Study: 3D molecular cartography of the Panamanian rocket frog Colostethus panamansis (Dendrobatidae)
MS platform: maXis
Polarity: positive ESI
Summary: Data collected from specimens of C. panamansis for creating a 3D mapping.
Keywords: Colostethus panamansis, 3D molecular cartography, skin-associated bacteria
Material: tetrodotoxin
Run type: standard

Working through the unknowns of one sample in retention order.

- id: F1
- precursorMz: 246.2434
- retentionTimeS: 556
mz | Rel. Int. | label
246.242 | 9999 | C14H32NO2+ (precursor)
228.234 | 2091 | C14H30NO+ (H2O lost)
106.089 | 854 | 
229.231 | 343 | 
101.118 | 294 | 
109.067 | 290 | 
207.155 | 278 | 
197.973 | 249 | 
168.107 | 246 | 
202.215 | 244 | C12H28NO+ (C2H4O lost)
120.078 | 239 | 
102.093 | 226 | C5H12NO+ (C9H20O lost)
126.074 | 205 | 
143.045 | 205 | 
244.158 | 182 | 
149.071 | 179 | 
228.129 | 168 | 
97.038 | 163 | 
ID: Ion formula C14H32NO2+; adduct and structure open.
Possible structures for C14H28O2 [M+NH4]+ (probability): Myristic acid, CCCCCCCCCCCCCC(=O)O 0.30; not listed 0.70

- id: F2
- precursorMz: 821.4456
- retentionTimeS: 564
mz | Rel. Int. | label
437.201 | 9999 | 
215.138 | 7275 | 
409.207 | 6371 | 
607.306 | 6152 | 
338.132 | 5839 | 
169.134 | 4272 | C9H17N2O+
550.292 | 3178 | 
385.249 | 3115 | 
197.130 | 3066 | C10H17N2O2+
272.160 | 2644 | 
367.236 | 2549 | 
581.363 | 2108 | 
164.920 | 1302 | 
216.141 | 1269 | 
339.135 | 1198 | 
198.130 | 1166 | 
622.011 | 1102 | 
439.211 | 1054 | 
ID: Ion C38H61N8O12+, likely [M+H]+ of C38H60N8O12; structure open.
Possible structures for C38H60N8O12 [M+H]+ (probability): CC(C)CC(NC(=O)C(NC(=O)C1CCCN1C(=O)C(CCC(=O)O)NC(=O)C1CCC(=O)N1)C(C)C)C(=O)NCC(=O)N1CCCC1C(=O)NC(C(=O)O)C(C)C (in silico) 0.20; not listed 0.80

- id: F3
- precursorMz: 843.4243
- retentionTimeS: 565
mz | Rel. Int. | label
843.414 | 9999 | C38H60N8NaO12+ (precursor)
272.153 | 620 | 
642.226 | 601 | C29H37N3NaO12+
164.922 | 588 | 
341.196 | 576 | 
744.347 | 576 | 
145.064 | 531 | 
304.150 | 531 | 
367.155 | 531 | 
698.232 | 531 | 
789.829 | 531 | 
222.117 | 512 | 
725.241 | 512 | 
840.378 | 506 | 
269.129 | 500 | 
331.152 | 500 | 
751.285 | 500 | 
153.037 | 493 | 
ID: Ion C38H60N8NaO12+, likely [M+Na]+ of C38H60N8O12; structure open. This ion alone may not settle the call.

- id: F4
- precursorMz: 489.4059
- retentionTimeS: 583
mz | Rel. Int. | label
444.350 | 9999 | C28H46NO3+ (C2H7N lost)
489.410 | 5107 | C30H53N2O3+ (precursor)
445.350 | 3366 | 
446.361 | 1728 | C28H48NO3+ (C2H5N lost)
111.083 | 1125 | 
426.351 | 1049 | 
249.187 | 1042 | C16H25O2+
445.191 | 782 | 
165.085 | 720 | 
369.283 | 713 | 
426.394 | 699 | 
216.982 | 686 | 
426.211 | 631 | 
201.111 | 597 | 
212.918 | 583 | 
225.105 | 569 | 
387.292 | 562 | C25H39O3+ (C5H14N2 lost)
188.133 | 549 | 
ID: Ion formula probably C30H53N2O3+.

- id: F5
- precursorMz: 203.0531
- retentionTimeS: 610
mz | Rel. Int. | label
185.042 | 9999 | C12H9S+ (H2O lost)
186.049 | 9311 | 
203.053 | 1766 | C12H11OS+ (precursor)
125.005 | 753 | C6H5OS+ (C6H6 lost)
187.046 | 673 | 
171.027 | 648 | C11H7S+ (CH4O lost)
184.034 | 561 | 
153.063 | 438 | 
97.020 | 350 | 
161.090 | 347 | 
117.043 | 336 | 
172.037 | 333 | 
108.009 | 315 | 
175.068 | 305 | 
163.072 | 266 | 
163.095 | 249 | 
ID: [M+H]+ of C12H10OS, probably Diphenylsulfoxide, [O-][S+](c1ccccc1)c1ccccc1. Likely class: Benzene and substituted derivatives.
Possible structures for C12H10OS [M+H]+ (probability): Diphenylsulfoxide, [O-][S+](c1ccccc1)c1ccccc1 0.82; not listed 0.18

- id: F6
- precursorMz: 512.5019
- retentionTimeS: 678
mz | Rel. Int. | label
256.261 | 9999 | C16H34NO+
512.504 | 7953 | C32H66NO3+ (precursor)
283.264 | 7817 | C18H35O2+
257.268 | 3291 | 
228.229 | 2018 | 
284.268 | 2010 | 
274.278 | 1209 | 
219.050 | 903 | 
221.113 | 823 | 
225.943 | 779 | 
293.194 | 728 | 
496.860 | 713 | 
234.931 | 699 | 
274.102 | 699 | 
363.104 | 699 | 
153.067 | 692 | 
236.954 | 692 | 
226.046 | 619 | 
ID: Ion formula probably C32H66NO3+.

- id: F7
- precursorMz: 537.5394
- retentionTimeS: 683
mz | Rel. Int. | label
282.281 | 9999 | C18H36NO+
299.310 | 3386 | 
283.286 | 1998 | 
281.292 | 1517 | C18H37N2+
283.029 | 1243 | 
285.046 | 1190 | 
152.055 | 1068 | 
299.058 | 984 | 
486.301 | 938 | 
267.030 | 931 | 
166.874 | 870 | 
441.273 | 816 | 
485.318 | 793 | 
486.256 | 793 | 
123.040 | 778 | 
151.074 | 778 | C9H11O2+
261.124 | 778 | 
309.105 | 770 | 
ID: Ion formula probably C34H69N2O2+. The call may need more than this one scan.
Possible structures for C34H68N2O2 [M+H]+ (probability): N-[2-(hexadecanoylamino)ethyl]hexadecanamide, CCCCCCCCCCCCCCCC(=O)NCCNC(=O)CCCCCCCCCCCCCCC 0.30; not listed 0.70

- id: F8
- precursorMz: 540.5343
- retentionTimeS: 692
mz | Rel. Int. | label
540.534 | 9999 | C34H70NO3+ (precursor)
282.279 | 8993 | C18H36NO+
256.262 | 8583 | C16H34NO+
283.266 | 5932 | C18H35O2+
311.296 | 5859 | C20H39O2+
284.296 | 4419 | C18H38NO+
299.309 | 2436 | 
461.266 | 1443 | 
485.320 | 1302 | 
274.271 | 1296 | C16H36NO2+
313.304 | 1243 | 
257.268 | 1109 | 
312.306 | 1109 | 
281.297 | 1000 | 
285.014 | 927 | 
302.300 | 788 | 
258.278 | 770 | C16H36NO+
137.063 | 739 | 
ID: Ion formula probably C34H70NO3+.

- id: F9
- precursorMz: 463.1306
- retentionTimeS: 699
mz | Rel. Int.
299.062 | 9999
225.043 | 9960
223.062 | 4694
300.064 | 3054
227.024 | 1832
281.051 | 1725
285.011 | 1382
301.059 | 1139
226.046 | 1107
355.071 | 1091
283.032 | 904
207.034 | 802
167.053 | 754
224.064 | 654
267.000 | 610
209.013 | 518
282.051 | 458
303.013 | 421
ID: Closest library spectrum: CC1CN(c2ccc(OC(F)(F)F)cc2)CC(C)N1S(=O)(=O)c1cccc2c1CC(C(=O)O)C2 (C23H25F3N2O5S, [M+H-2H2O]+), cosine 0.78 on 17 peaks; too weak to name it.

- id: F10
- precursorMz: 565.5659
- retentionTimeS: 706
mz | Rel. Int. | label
282.280 | 9999 | C18H36NO+
310.310 | 9662 | C20H40NO+
309.327 | 2627 | C20H41N2+
311.312 | 2485 | 
327.339 | 1789 | C20H43N2O+
281.297 | 1549 | C18H37N2+
299.311 | 1492 | 
283.282 | 1213 | 
284.296 | 655 | C18H38NO+
328.331 | 589 | 
565.561 | 495 | C36H73N2O2+ (precursor)
300.303 | 376 | 
312.310 | 370 | 
280.269 | 367 | 
295.111 | 357 | 
281.015 | 354 | 
563.851 | 345 | 
243.122 | 323 | 
ID: [M+H]+ of C36H72N2O2; a weak lead is N-[2-(hexadecanoylamino)ethyl]octadecanamide, CCCCCCCCCCCCCCCCCC(=O)NCCNC(=O)CCCCCCCCCCCCCCC or something close to it. Likely class: Fatty Acyls.
Possible structures for C36H72N2O2 [M+H]+ (probability): N-[2-(hexadecanoylamino)ethyl]octadecanamide, CCCCCCCCCCCCCCCCCC(=O)NCCNC(=O)CCCCCCCCCCCCCCC 0.44; not listed 0.56

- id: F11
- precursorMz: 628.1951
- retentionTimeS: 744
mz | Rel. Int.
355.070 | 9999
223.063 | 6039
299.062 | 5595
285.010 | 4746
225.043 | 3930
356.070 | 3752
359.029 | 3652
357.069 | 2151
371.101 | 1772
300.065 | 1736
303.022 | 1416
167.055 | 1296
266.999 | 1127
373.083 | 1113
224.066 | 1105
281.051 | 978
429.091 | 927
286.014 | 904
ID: Likely siloxane background ion.

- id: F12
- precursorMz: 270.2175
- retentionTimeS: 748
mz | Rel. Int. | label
225.162 | 9999 | C12H21N2O2+ (C2H7N lost)
207.150 | 3320 | C12H19N2O+ (C2H9NO lost)
226.146 | 3147 | 
179.120 | 2036 | 
140.108 | 2005 | C8H14NO+ (C6H14N2O lost)
230.142 | 1899 | 
168.103 | 1642 | C9H14NO2+ (C5H14N2 lost)
98.060 | 1595 | C5H8NO+ (C9H20N2O lost)
167.115 | 1071 | 
180.102 | 1048 | 
168.132 | 973 | 
126.091 | 782 | C7H12NO+ (C7H16N2O lost)
135.093 | 760 | C8H11N2+ (C6H17NO2 lost)
121.079 | 691 | 
171.096 | 691 | 
133.104 | 669 | 
227.133 | 669 | 
156.176 | 646 | C10H22N+ (C4H6N2O2 lost)
ID: Ion formula probably C14H28N3O2+.

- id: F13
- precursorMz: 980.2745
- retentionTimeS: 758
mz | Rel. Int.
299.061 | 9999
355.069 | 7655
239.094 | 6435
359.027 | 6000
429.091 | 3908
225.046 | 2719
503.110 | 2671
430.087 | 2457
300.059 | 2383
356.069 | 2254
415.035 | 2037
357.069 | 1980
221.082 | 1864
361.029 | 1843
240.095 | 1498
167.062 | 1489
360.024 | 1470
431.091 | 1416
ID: Likely siloxane background ion.

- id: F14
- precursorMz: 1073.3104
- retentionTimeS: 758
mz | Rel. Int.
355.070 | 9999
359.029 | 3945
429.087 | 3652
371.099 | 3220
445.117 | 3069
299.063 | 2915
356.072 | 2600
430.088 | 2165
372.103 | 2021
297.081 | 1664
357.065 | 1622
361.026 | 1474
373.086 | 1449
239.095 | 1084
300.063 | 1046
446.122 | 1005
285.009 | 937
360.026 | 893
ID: Likely siloxane background ion.

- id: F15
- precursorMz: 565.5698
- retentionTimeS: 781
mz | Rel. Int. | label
282.281 | 9999 | C18H36NO+
310.309 | 6840 | C20H40NO+
311.314 | 3462 | 
309.325 | 1787 | C20H41N2+
299.301 | 1387 | 
215.092 | 764 | 
327.358 | 739 | C22H47O+
173.070 | 671 | 
468.303 | 653 | 
317.160 | 554 | 
563.325 | 554 | 
315.188 | 548 | 
393.236 | 542 | 
211.046 | 530 | 
479.316 | 518 | 
219.099 | 505 | 
350.316 | 505 | 
300.316 | 493 | 
ID: [M+H]+ of C36H72N2O2; a weak lead is N-[2-(hexadecanoylamino)ethyl]octadecanamide, CCCCCCCCCCCCCCCCCC(=O)NCCNC(=O)CCCCCCCCCCCCCCC or something close to it. This scan alone may not settle the call.
Possible structures for C36H72N2O2 [M+H]+ (probability): N-[2-(hexadecanoylamino)ethyl]octadecanamide, CCCCCCCCCCCCCCCCCC(=O)NCCNC(=O)CCCCCCCCCCCCCCC 0.69; not listed 0.31
